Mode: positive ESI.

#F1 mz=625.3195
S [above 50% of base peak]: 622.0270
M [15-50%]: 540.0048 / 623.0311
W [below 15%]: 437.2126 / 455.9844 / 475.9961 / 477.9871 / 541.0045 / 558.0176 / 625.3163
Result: Ion formula C30H50NaO12+; adduct and structure open. This ion alone may not settle the call. Much of the strong signal is not assigned to this ion. RT 5.3 min.

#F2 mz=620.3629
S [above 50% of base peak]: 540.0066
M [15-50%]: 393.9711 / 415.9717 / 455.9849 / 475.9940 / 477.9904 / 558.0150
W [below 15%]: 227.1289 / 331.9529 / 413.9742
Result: Ion formula C30H54NO12+; adduct and structure open. A better scan would help confirm this. Much of the strong signal is not assigned to this ion. RT 5.3 min.

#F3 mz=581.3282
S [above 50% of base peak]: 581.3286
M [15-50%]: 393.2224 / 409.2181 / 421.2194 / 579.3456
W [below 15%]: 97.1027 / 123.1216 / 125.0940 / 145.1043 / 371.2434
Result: Unknown. RT 5.5 min.

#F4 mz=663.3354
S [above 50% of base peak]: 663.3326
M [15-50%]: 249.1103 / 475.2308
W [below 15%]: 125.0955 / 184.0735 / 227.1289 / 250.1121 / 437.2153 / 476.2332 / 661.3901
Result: Unknown. RT 5.6 min.

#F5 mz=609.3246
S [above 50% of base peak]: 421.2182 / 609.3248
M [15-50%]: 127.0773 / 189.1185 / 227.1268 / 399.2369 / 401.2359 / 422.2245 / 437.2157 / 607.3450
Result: Ion formula probably C30H50NaO11+. This ion alone may not settle the call. RT 5.6 min.

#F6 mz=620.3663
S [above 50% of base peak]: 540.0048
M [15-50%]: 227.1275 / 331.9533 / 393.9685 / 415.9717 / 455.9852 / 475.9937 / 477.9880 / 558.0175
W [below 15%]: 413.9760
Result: Ion formula C30H54NO12+; adduct and structure open. A better scan would help confirm this. Much of the strong signal is not assigned to this ion. RT 5.6 min.

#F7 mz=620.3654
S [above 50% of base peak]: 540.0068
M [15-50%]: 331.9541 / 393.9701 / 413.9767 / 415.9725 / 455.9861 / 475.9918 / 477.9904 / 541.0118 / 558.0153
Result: Ion formula C30H54NO12+; adduct and structure open. A better scan would help confirm this. Much of the strong signal is not assigned to this ion. RT 5.7 min.

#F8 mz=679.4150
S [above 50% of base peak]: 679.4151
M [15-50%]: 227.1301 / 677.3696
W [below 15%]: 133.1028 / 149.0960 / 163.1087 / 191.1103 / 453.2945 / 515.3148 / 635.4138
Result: Unknown. RT 5.7 min.

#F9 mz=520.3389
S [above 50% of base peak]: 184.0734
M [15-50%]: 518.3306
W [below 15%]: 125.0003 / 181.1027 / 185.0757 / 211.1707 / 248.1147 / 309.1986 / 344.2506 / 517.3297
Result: Tentatively the lipid LPC 18:2 (C26H50NO7P, [M+H]+). Estimated probability 0.58. RT 5.8 min.
Assigned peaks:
- 125.0003 C2H6O4P+
- 184.0734 C5H15NO4P+
- 211.1707 C13H23O2+

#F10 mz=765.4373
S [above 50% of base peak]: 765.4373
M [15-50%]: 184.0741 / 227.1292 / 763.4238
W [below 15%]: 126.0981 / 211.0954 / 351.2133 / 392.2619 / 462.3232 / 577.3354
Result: Unassigned. RT 5.9 min.

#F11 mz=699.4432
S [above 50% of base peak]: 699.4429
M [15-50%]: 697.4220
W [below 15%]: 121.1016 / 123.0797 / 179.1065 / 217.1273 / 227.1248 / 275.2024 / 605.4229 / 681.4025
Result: By mass alone: 121.1016 C9H13+. RT 6.0 min.

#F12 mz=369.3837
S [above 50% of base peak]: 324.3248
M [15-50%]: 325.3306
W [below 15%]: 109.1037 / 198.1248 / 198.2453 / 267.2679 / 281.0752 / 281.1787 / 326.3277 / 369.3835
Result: Tentatively Stearamidopropyl dimethylamine, CCCCCCCCCCCCCCCCCC(=O)NCCCN(C)C or a related isomer (C23H48N2O, [M+H]+). A better scan would help confirm this. Estimated probability 0.63. RT 6.8 min.
Candidates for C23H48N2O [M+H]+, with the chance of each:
- Stearamidopropyl dimethylamine, CCCCCCCCCCCCCCCCCC(=O)NCCCN(C)C, p=0.63
- N-[3-(dimethylamino)propyl]-16-methylheptadecanamide, CC(C)CCCCCCCCCCCCCCC(=O)NCCCN(C)C, p=0.05
- not listed, p=0.32
Assigned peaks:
- 324.3248 C21H42NO+ (C2H7N lost)
- 369.3835 C23H49N2O+ precursor

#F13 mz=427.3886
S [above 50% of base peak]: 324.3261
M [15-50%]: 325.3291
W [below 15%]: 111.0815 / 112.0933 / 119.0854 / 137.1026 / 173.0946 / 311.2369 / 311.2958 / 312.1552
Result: Ion formula probably C25H51N2O3+. Estimated probability 0.65. RT 6.9 min.
Candidates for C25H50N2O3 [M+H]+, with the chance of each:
- carboxymethyl-dimethyl-[3-(octadecanoylamino)propyl]azanium, CCCCCCCCCCCCCCCCCC(=O)NCCC[N+](C)(C)CC(=O)[O-], p=0.46
- not listed, p=0.54
Assigned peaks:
- 111.0815 C7H11O+
- 119.0854 C9H11+
- 311.2958 C20H39O2+ (C5H12N2O lost)
- 324.3261 C21H42NO+ (C4H9NO2 lost)

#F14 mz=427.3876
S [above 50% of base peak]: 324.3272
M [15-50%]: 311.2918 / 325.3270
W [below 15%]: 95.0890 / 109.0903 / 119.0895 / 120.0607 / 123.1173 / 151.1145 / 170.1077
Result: Ion C25H51N2O3+, likely [M+H]+ of C25H50N2O3; structure open. A better scan would help confirm this. Estimated probability 0.74. RT 7.0 min.
Candidates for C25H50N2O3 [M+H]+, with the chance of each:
- carboxymethyl-dimethyl-[3-(octadecanoylamino)propyl]azanium, CCCCCCCCCCCCCCCCCC(=O)NCCC[N+](C)(C)CC(=O)[O-], p=0.36
- CC(C)CCCCCCCCCCCCCCC(=O)NCCC[N+](C)(C)CC(=O)[O-], p=0.09
- not listed, p=0.55
Assigned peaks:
- 123.1173 C9H15+
- 324.3272 C21H42NO+ (C4H9NO2 lost)

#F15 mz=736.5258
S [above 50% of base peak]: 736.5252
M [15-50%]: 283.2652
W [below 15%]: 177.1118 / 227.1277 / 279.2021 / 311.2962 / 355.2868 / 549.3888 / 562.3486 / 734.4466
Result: Ion formula probably C42H75NO7P+. A better scan would help confirm this. RT 7.0 min.

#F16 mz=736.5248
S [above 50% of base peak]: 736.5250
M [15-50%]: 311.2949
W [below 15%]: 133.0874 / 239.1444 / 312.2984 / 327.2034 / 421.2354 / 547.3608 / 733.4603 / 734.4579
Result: Ion formula probably C42H75NO7P+. A better scan would help confirm this. Estimated probability 0.70. RT 7.0 min.
Assigned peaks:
- 239.1444 C17H19O+
- 311.2949 C20H39O2+
- 421.2354 C20H38O7P+
- 736.5250 C42H75NO7P+ precursor

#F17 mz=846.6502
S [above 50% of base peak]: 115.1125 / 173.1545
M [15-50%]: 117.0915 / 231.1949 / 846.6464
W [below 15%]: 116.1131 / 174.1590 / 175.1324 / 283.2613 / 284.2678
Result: Ion C43H92NO14+, likely [M+NH4]+ of C43H88O14; structure open. Class: Organooxygen compounds. Estimated probability 0.79. RT 7.4 min.
Candidates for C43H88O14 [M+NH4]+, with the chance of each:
- CCCCOCC(C)OCC(C)OCC(C)OCC(C)OCC(C)OCC(C)OCC(C)OCC(C)OCC(C)OCC(C)OCC(C)OCC(C)OCC(C)O (in silico), p=0.17
- CCCCOC(C)COC(C)COC(C)COC(C)COC(C)COC(C)COC(C)COC(C)COC(C)COC(C)COC(C)COC(C)COC(C)CO, p=0.09
- not listed, p=0.74
Assigned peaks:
- 115.1125 C7H15O+
- 117.0915 C6H13O2+
- 173.1545 C10H21O2+
- 175.1324 C9H19O3+
- 231.1949 C13H27O3+
- 846.6464 C43H92NO14+ precursor

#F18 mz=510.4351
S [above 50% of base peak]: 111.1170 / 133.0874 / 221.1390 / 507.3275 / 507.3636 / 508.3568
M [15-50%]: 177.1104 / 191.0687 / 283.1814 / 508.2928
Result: Ion formula probably C27H60NO7+. A better scan would help confirm this. RT 7.6 min.

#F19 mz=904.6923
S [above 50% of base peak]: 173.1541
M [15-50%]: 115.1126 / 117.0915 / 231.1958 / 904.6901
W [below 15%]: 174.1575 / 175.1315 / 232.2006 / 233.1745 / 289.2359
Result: Ion formula probably C46H98NO15+. Estimated probability 0.66. RT 7.6 min.
Candidates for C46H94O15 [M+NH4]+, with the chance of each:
- CCCCOCC(C)OCC(C)OCC(C)OCC(C)OCC(C)OCC(C)OCC(C)OCC(C)OCC(C)OCC(C)OCC(C)OCC(C)OCC(C)OCC(C)O, p=0.43
- CCCCOC(C)COC(C)COC(C)COC(C)COC(C)COC(C)COC(C)COC(C)COC(C)COC(C)COC(C)COC(C)COC(C)COC(C)CO, p=0.09
- not listed, p=0.48
Assigned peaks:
- 115.1126 C7H15O+
- 117.0915 C6H13O2+
- 173.1541 C10H21O2+
- 231.1958 C13H27O3+
- 233.1745 C12H25O4+
- 289.2359 C16H33O4+
- 904.6901 C46H98NO15+ precursor

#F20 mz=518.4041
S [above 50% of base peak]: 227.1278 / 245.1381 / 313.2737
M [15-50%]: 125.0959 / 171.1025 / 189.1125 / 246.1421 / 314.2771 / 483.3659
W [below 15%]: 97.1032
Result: Ion formula probably C28H56NO7+. RT 7.7 min.
Assigned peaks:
- 125.0959 C8H13O+
- 171.1025 C9H15O3+
- 189.1125 C9H17O4+
- 227.1278 C12H19O4+
- 245.1381 C12H21O5+
- 313.2737 C19H37O3+
- 483.3659 C28H51O6+ (H2O + NH3 lost)

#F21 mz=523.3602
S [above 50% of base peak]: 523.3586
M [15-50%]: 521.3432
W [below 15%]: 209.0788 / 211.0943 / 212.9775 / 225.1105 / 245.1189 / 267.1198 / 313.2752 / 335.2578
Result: Ion formula C28H52NaO7+; adduct and structure open. Class: Glycerolipids. A better scan would help confirm this. Estimated probability 0.98. RT 7.7 min.
Assigned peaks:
- 209.0788 C9H14NaO4+
- 211.0943 C9H16NaO4+
- 225.1105 C10H18NaO4+
- 245.1189 C15H17O3+
- 267.1198 C12H20NaO5+
- 313.2752 C19H37O3+
- 523.3586 C28H52NaO7+ precursor

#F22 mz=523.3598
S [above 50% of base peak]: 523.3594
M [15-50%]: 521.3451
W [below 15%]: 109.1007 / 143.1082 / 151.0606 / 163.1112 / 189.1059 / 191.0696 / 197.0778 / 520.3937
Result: Ion formula probably C28H52NaO7+. A better scan would help confirm this. RT 7.8 min.

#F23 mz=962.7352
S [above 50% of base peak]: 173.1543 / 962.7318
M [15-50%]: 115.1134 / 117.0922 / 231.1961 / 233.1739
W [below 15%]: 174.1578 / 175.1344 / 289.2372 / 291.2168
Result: Ion formula probably C49H104NO16+. Estimated probability 0.50. RT 7.8 min.
Candidates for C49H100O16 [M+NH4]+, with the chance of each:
- CCCCOCC(C)OCC(C)OCC(C)OCC(C)OCC(C)OCC(C)OCC(C)OCC(C)OCC(C)OCC(C)OCC(C)OCC(C)OCC(C)OCC(C)OCC(C)O (in silico), p=0.13
- not listed, p=0.87
Assigned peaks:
- 173.1543 C10H21O2+
- 231.1961 C13H27O3+
- 233.1739 C12H25O4+
- 289.2372 C16H33O4+
- 291.2168 C15H31O5+
- 962.7318 C49H104NO16+ precursor

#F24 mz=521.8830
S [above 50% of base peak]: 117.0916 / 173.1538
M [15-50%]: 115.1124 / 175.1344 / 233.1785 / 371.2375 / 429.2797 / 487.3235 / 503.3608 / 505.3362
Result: By mass alone: 117.0916 C6H13O2+, 115.1124 C7H15O+. RT 8.0 min.

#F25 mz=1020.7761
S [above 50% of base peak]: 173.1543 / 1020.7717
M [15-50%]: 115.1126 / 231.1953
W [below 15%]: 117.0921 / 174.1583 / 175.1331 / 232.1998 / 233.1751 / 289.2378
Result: Ion formula probably C52H110NO17+. Estimated probability 0.64. RT 8.0 min.
Candidates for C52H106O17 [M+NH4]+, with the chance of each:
- CCCCOCC(C)OCC(C)OCC(C)OCC(C)OCC(C)OCC(C)OCC(C)OCC(C)OCC(C)OCC(C)OCC(C)OCC(C)OCC(C)OCC(C)OCC(C)OCC(C)O, p=0.48
- not listed, p=0.52
Assigned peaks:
- 115.1126 C7H15O+
- 117.0921 C6H13O2+
- 173.1543 C10H21O2+
- 175.1331 C9H19O3+
- 231.1953 C13H27O3+
- 233.1751 C12H25O4+
- 289.2378 C16H33O4+
- 1020.7717 C52H110NO17+ precursor

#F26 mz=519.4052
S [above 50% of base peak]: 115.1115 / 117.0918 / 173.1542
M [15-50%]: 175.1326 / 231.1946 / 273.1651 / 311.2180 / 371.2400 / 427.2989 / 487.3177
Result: Ion formula probably C32H55O5+. A better scan would help confirm this. Estimated probability 0.86. RT 8.0 min.
Assigned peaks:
- 115.1115 C7H15O+
- 117.0918 C6H13O2+
- 173.1542 C10H21O2+
- 175.1326 C9H19O3+
- 231.1946 C13H27O3+
- 273.1651 C21H21+

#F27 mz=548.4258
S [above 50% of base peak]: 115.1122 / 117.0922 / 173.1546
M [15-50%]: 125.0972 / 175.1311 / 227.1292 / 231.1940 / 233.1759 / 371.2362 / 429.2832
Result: By mass alone: 173.1546 C10H21O2+, 115.1122 C7H15O+. RT 8.2 min.

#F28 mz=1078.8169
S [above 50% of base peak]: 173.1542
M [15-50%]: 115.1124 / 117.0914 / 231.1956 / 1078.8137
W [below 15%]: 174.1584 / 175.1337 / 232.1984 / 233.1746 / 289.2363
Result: By mass alone: 173.1542 C10H21O2+, 117.0914 C6H13O2+, 115.1124 C7H15O+. RT 8.2 min.

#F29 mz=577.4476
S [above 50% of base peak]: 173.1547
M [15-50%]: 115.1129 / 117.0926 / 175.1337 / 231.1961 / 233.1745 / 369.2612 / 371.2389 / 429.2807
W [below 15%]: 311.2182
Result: Ion formula probably C35H61O6+. A better scan would help confirm this. Estimated probability 0.83. RT 8.4 min.
Assigned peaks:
- 173.1547 C10H21O2+
- 175.1337 C9H19O3+
- 231.1961 C13H27O3+
- 233.1745 C12H25O4+

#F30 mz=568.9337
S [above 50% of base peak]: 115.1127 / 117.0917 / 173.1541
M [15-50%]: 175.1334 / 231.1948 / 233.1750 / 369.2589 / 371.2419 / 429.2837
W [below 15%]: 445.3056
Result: By mass alone: 173.1541 C10H21O2+, 117.0917 C6H13O2+, 115.1127 C7H15O+. RT 8.4 min.

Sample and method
Sample origin: Homo sapiens
Instrument: maXis
Time: lab visit
Side: Right
Treatment: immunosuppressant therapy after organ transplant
Clinical group: transplant recipients, chronic illness
Material: hand skin swab
Method: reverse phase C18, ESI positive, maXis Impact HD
Extract: methanol 100%
Title: ImmunosuppressantStudy Skin mzXML PUBLIC
